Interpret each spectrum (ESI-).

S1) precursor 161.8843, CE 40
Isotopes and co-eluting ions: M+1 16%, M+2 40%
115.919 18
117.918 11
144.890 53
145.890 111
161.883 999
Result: Reads as inorganic or metal-containing ion. Retention time: 7.9 min.

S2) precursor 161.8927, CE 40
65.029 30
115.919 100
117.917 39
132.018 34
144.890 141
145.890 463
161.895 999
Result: Reads as inorganic or metal-containing ion. The spectrum may be mixed. Retention time: 7.9 min.

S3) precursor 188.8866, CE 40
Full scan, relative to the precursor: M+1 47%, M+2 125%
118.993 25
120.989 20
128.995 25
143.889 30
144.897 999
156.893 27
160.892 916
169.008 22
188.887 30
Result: Reads as inorganic or metal-containing ion. Retention time: 8.0 min.

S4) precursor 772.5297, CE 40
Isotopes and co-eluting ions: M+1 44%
78.958 382
188.064 126
283.242 195 C21H31-
327.233 999 C22H31O2-
402.185 141
772.531 240 precursor
Result: Tentatively the lipid PE O-40:8 (C45H76NO7P, [M-H]-). Retention time: 8.0 min.

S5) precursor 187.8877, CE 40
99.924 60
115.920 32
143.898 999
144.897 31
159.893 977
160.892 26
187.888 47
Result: Reads as inorganic or metal-containing ion. Retention time: 8.0 min.

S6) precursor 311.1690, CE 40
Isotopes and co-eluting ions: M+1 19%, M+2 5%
79.956 16
119.049 13
170.003 12
183.011 517 C8H7O3S-
184.019 26
197.027 58 C9H9O3S-
216.010 25
222.999 12
250.994 13
311.169 999 precursor
Result: Tentative composition C17H27O3S-. The call may need more than this one scan. Retention time: 8.0 min.
Chance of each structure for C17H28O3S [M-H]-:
- 4-undecan-3-ylbenzenesulfonic acid, CCCCCCCCC(CC)c1ccc(S(=O)(=O)O)cc1, p=9%
- 4-undecan-6-ylbenzenesulfonic acid, CCCCCC(CCCCC)c1ccc(S(=O)(=O)O)cc1, p=8%
- C11-LAS, CCCCCCC(CCCC)c1ccc(S(=O)(=O)O)cc1, p=5%
- 4-undecan-2-ylbenzenesulfonic acid, CCCCCCCCCC(C)c1ccc(S(=O)(=O)O)cc1, p=5%
- other, p=73%

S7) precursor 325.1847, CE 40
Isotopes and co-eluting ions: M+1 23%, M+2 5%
79.955 16
119.049 10
170.003 9
183.011 409 C8H7O3S-
184.018 11
197.027 91 C9H9O3S-
198.035 10
216.009 10
264.990 11
325.185 999 precursor
Result: Tentative composition C18H29O3S-. The call may need more than this one scan. Retention time: 8.0 min.
Chance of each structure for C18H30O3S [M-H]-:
- 4-dodecan-3-ylbenzenesulfonic acid, CCCCCCCCCC(CC)c1ccc(S(=O)(=O)O)cc1, p=13%
- 2-dodecylbenzenesulfonic acid, CCCCCCCCCCCCc1ccccc1S(=O)(=O)O, p=6%
- 4-dodecan-6-ylbenzenesulfonic acid, CCCCCCC(CCCCC)c1ccc(S(=O)(=O)O)cc1, p=6%
- 4-dodecan-5-ylbenzenesulfonic acid, CCCCCCCC(CCCC)c1ccc(S(=O)(=O)O)cc1, p=5%
- Dodecylbenzenesulfonic acid, CCCCCCCCCCCCc1ccc(S(=O)(=O)O)cc1, p=5%
- other, p=65%

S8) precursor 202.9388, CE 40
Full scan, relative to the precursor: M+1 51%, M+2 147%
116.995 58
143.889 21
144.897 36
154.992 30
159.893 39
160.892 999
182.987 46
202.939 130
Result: Reads as inorganic or metal-containing ion. Retention time: 8.0 min.

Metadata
Sample origin: Mus musculus
Mass spectrometer: Thermo Q Exactive Plus Orbitrap
Genotype: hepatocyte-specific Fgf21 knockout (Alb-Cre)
Material: heart
Treatment: transverse aortic constriction
Time: 8 weeks post-surgery
Method: negative ion mode, reversed phase C18
Sample: sample source: Heart
Project: Lipidomic signatures of hepato-cardiac FGF21 signaling in pressure overload- induced cardiac hypertrophy
Accession: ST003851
